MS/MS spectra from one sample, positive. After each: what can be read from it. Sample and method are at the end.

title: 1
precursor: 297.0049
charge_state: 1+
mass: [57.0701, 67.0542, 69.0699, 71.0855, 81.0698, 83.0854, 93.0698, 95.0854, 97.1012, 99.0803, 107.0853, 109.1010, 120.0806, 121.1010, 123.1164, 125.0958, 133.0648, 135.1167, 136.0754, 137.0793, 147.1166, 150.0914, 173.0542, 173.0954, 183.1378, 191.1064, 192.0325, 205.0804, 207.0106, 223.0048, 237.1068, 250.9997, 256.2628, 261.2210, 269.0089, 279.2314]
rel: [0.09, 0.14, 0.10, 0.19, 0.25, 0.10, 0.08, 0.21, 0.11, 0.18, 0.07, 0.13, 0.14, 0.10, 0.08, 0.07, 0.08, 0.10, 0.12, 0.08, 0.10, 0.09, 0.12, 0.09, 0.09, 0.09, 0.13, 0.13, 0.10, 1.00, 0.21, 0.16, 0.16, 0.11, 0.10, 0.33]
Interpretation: Mass differences fit CH2O2 to 250.9997, C2H2O3 to 223.0048. By mass alone: 95.0854 C7H11+, 93.0698 C7H9+, 83.0854 C6H11+, 81.0698 C6H9+, 71.0855 C5H11+, 69.0699 C5H9+, 67.0542 C5H7+, 57.0701 C4H9+. Retention time: 135 s.

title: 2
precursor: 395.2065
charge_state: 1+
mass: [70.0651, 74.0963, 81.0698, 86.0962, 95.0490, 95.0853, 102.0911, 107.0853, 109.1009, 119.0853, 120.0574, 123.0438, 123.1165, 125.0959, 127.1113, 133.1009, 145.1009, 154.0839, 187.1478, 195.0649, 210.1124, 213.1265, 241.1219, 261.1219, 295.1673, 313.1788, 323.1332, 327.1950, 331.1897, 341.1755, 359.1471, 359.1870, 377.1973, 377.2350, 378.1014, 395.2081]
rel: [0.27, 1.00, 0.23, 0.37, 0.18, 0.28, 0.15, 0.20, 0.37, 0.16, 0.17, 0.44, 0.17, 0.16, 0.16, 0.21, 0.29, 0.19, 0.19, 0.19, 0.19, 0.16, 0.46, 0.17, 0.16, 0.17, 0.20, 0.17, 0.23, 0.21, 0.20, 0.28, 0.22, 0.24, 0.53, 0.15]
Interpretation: Mass differences fit H2O to 377.1973, 3 H2O to 341.1755, CH2O2 + H2O to 331.1897. By mass alone: 145.1009 C11H13+, 133.1009 C10H13+, 127.1113 C8H15O+, 125.0959 C8H13O+, 123.1165 C9H15+, 123.0438 C7H7O2+, 119.0853 C9H11+, 109.1009 C8H13+, 107.0853 C8H11+, 102.0911 C5H12NO+, 95.0853 C7H11+, 95.0490 C6H7O+, 86.0962 C5H12N+, 81.0698 C6H9+, 74.0963 C4H12N+, 70.0651 C4H8N+. Often a marker: 86.0962 (leucine or isoleucine immonium), 70.0651 (proline immonium); isomers are possible. Retention time: 213 s.

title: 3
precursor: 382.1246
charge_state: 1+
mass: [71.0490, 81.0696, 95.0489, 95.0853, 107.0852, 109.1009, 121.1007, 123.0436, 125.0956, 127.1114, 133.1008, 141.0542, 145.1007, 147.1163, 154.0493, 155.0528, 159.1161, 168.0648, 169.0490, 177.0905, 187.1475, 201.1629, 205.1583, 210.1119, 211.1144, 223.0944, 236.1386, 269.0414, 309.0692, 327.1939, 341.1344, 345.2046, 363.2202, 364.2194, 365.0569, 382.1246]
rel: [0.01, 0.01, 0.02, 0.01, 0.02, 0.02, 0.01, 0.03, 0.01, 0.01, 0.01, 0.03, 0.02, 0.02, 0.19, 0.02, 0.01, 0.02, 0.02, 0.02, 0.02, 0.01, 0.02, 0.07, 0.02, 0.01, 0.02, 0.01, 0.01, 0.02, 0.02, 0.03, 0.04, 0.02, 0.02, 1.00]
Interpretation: Likely formula C19H21NO6 ([M+Na]+, ion C19H21NNaO6+). Another ion of the same compound would help confirm this. Retention time: 234 s.
Peak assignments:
- 382.1246 precursor
- 269.0414 C13H10NaO5+ (C6H11NO lost)
- 223.0944 C10H16NaO4+ (C9H5NO2 lost)
- 210.1119 C11H16NO3+ (C8H5NaO3 lost)
- 187.1475 C14H19+ (C5H2NNaO6 lost)
- 177.0905 C11H13O2+
- 169.0490 C8H9O4+
- 168.0648 C8H10NO3+
- 159.1161 C12H15+
- 154.0493 C7H8NO3+
- 147.1163 C11H15+
- 145.1007 C11H13+
- 141.0542 C7H9O3+
- 133.1008 C10H13+
- 127.1114 C8H15O+
- 125.0956 C8H13O+
- 123.0436 C7H7O2+
- 121.1007 C9H13+
- 109.1009 C8H13+
- 107.0852 C8H11+
- 95.0853 C7H11+
- 95.0489 C6H7O+
- 81.0696 C6H9+
- 71.0490 C4H7O+

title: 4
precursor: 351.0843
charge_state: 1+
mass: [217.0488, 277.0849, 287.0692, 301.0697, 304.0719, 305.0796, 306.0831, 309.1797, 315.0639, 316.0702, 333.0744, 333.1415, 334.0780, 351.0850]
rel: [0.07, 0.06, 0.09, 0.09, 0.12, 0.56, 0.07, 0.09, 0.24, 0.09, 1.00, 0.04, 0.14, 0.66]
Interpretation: Likely formula C20H14O6 ([M+H]+, ion C20H15O6+). Retention time: 236 s.
Chance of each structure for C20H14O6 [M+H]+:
- 4,7,8,9,10-pentahydroxy-8,9-dihydro-7H-perylen-3-one, O=C1C=Cc2c3ccc(O)c4c3c(c3ccc(O)c1c23)C(O)C(O)C4O, p=23%
- Stemphyltoxin II, O=C1CCC2(O)c3c(ccc(O)c31)-c1ccc(O)c3c1C2C1OC1C3=O, p=20%
- Alteichin, O=C1CC(O)C2c3c(ccc(O)c31)-c1ccc(O)c3c1C2(O)C=CC3=O, p=16%
- other, p=41%
Peak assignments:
- 351.0850 precursor
- 333.0744 C20H13O5+ (H2O lost)
- 315.0639 C20H11O4+ (2 H2O lost)
- 305.0796 C19H13O4+ (CH2O2 lost)
- 304.0719 C19H12O4+•
- 301.0697 C16H13O6+ (C4H2 lost)
- 287.0692 C19H11O3+ (CH2O2 + H2O lost)
- 277.0849 C18H13O3+ (C2H2O3 lost)
- 217.0488 C12H9O4+ (C8H6O2 lost)

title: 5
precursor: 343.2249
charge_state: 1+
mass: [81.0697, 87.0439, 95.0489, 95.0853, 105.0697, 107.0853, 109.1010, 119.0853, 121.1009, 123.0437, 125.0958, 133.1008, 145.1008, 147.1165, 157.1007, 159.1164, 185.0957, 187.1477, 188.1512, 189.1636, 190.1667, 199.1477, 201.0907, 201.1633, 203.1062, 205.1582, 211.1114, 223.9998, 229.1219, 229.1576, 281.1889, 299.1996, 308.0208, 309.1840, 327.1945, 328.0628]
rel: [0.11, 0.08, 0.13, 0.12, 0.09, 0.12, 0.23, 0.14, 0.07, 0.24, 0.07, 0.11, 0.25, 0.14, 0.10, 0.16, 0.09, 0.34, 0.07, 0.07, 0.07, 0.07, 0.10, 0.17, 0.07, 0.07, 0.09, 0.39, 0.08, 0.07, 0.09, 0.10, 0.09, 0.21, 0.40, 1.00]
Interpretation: Tentative composition C22H31O3+. This scan alone may not settle the call. Retention time: 288 s.
Peak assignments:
- 327.1945 C21H27O3+ (CH4 lost)
- 309.1840 C21H25O2+ (CH6O lost)
- 299.1996 C20H27O2+ (C2H4O lost)
- 281.1889 C20H25O+ (C2H6O2 lost)
- 229.1576 C16H21O+ (C6H10O2 lost)
- 229.1219 C15H17O2+ (C7H14O lost)
- 211.1114 C15H15O+ (C7H16O2 lost)
- 205.1582 C14H21O+ (C8H10O2 lost)
- 203.1062 C13H15O2+ (C9H16O lost)
- 201.1633 C15H21+ (C7H10O3 lost)
- 201.0907 C13H13O2+ (C9H18O lost)
- 199.1477 C15H19+ (C7H12O3 lost)
- 189.1636 C14H21+ (C8H10O3 lost)
- 187.1477 C14H19+ (C8H12O3 lost)
- 185.0957 C13H13O+ (C9H18O2 lost)
- 159.1164 C12H15+ (C10H16O3 lost)
- 157.1007 C12H13+ (C10H18O3 lost)
- 147.1165 C11H15+ (C11H16O3 lost)
- 145.1008 C11H13+ (C11H18O3 lost)
- 133.1008 C10H13+
- 125.0958 C8H13O+
- 123.0437 C7H7O2+
- 121.1009 C9H13+
- 119.0853 C9H11+
- 109.1010 C8H13+
- 107.0853 C8H11+
- 105.0697 C8H9+
- 95.0853 C7H11+
- 95.0489 C6H7O+
- 87.0439 C4H7O2+
- 81.0697 C6H9+

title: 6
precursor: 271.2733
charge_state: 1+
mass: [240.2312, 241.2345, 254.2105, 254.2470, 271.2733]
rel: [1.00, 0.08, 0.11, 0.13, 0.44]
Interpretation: Tentatively N-[3-(methylamino)propyl]dodecanamide, CCCCCCCCCCCC(=O)NCCCNC or a related isomer (C16H34N2O, [M+H]+). Retention time: 312 s.
Chance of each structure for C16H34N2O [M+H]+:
- N-[3-(methylamino)propyl]dodecanamide, CCCCCCCCCCCC(=O)NCCCNC, p=65%
- other, p=35%
Peak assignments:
- 271.2733 precursor
- 254.2470 C16H32NO+ (NH3 lost)
- 240.2312 C15H30NO+ (CH5N lost)

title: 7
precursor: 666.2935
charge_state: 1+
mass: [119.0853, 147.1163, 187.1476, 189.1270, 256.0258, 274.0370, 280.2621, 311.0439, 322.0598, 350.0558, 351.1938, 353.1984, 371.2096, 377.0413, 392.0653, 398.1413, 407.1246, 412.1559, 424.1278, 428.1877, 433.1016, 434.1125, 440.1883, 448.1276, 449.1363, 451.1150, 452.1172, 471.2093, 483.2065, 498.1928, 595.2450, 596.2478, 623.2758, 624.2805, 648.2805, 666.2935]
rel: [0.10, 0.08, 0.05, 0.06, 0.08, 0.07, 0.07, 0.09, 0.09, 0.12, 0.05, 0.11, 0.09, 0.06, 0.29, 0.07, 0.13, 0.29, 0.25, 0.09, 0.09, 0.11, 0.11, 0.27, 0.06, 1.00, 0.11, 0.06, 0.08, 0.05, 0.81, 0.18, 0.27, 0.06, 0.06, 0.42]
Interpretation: By mass alone: 147.1163 C11H15+, 119.0853 C9H11+. Retention time: 347 s.

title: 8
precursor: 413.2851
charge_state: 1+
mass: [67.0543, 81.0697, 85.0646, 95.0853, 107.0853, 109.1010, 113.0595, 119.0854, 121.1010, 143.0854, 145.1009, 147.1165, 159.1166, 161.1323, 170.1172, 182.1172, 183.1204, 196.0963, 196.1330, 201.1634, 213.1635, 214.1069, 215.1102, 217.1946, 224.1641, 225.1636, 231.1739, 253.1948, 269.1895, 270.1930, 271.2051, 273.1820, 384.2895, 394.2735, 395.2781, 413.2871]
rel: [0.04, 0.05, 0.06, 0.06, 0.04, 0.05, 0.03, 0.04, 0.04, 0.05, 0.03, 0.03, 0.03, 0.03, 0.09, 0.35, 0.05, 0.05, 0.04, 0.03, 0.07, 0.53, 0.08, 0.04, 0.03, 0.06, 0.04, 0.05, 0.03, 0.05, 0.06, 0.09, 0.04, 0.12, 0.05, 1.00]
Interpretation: Formula candidates: C18H41N2O8+ (60% of fragment height). By mass alone: 170.1172 C9H16NO2+, 161.1323 C12H17+, 159.1166 C12H15+, 147.1165 C11H15+, 145.1009 C11H13+, 143.0854 C11H11+, 121.1010 C9H13+, 119.0854 C9H11+, 113.0595 C6H9O2+, 109.1010 C8H13+, 107.0853 C8H11+, 95.0853 C7H11+, 85.0646 C5H9O+, 81.0697 C6H9+, 67.0543 C5H7+. Retention time: 350 s.

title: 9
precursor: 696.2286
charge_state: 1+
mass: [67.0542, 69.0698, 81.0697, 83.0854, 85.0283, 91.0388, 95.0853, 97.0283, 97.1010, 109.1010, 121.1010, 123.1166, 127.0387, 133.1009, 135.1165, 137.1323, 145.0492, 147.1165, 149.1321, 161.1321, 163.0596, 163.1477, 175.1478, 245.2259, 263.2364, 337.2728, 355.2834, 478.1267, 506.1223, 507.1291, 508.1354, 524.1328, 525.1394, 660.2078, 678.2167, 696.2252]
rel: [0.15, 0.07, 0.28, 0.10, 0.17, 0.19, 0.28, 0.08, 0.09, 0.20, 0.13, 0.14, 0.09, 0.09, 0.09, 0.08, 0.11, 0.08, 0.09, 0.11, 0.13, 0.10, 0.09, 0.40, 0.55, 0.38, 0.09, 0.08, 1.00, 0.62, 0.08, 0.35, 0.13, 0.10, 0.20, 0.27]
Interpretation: Mass differences fit H2O to 678.2167, 2 H2O to 660.2078. By mass alone: 163.1477 C12H19+, 163.0596 C6H11O5+, 161.1321 C12H17+, 149.1321 C11H17+, 147.1165 C11H15+, 145.0492 C6H9O4+, 137.1323 C10H17+, 135.1165 C10H15+, 133.1009 C10H13+, 127.0387 C6H7O3+, 123.1166 C9H15+, 121.1010 C9H13+, 109.1010 C8H13+, 97.1010 C7H13+, 97.0283 C5H5O2+, 95.0853 C7H11+, 91.0388 C3H7O3+, 85.0283 C4H5O2+, 83.0854 C6H11+, 81.0697 C6H9+, 69.0698 C5H9+, 67.0542 C5H7+. Retention time: 360 s.

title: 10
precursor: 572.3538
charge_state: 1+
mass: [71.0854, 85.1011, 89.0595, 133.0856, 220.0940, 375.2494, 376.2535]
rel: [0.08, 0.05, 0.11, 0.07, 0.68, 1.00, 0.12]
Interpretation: By mass alone: 133.0856 C6H13O3+, 89.0595 C4H9O2+, 85.1011 C6H13+, 71.0854 C5H11+. Retention time: 415 s.

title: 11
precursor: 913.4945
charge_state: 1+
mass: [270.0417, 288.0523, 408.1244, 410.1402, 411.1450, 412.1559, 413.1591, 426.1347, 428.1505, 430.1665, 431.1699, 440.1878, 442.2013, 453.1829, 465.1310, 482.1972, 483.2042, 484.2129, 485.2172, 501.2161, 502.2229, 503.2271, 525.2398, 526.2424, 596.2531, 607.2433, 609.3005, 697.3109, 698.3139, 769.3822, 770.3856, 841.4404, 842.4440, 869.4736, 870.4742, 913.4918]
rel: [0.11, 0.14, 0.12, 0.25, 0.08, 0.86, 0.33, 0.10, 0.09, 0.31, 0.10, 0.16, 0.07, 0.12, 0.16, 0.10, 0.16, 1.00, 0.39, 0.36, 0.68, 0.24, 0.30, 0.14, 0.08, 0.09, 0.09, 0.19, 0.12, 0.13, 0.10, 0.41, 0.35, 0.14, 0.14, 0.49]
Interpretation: No confident match or formula. Retention time: 429 s.

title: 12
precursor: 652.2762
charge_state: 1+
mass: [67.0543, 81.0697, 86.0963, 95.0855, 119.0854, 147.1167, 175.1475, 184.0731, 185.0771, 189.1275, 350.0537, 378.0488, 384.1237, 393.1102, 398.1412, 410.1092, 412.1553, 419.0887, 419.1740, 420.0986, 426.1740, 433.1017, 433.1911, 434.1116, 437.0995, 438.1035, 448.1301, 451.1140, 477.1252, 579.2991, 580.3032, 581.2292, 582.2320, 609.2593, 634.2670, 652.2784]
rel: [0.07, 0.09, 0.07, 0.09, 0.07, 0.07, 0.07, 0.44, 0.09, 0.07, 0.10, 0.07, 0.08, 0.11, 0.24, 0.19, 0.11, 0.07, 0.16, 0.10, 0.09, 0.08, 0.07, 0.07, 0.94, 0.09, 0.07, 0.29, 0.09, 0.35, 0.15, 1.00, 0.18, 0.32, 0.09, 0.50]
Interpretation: By mass alone: 147.1167 C11H15+, 119.0854 C9H11+, 95.0855 C7H11+, 86.0963 C5H12N+, 81.0697 C6H9+, 67.0543 C5H7+. Retention time: 442 s.

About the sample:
Organism: Alternaria
Mass spectrometer: Q Exactive
Method: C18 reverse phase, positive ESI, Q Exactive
Extract: ethyl acetate
Time: 3 weeks
Material: fungal culture extract
Title: Chemical and Genetic Fungal Diversity
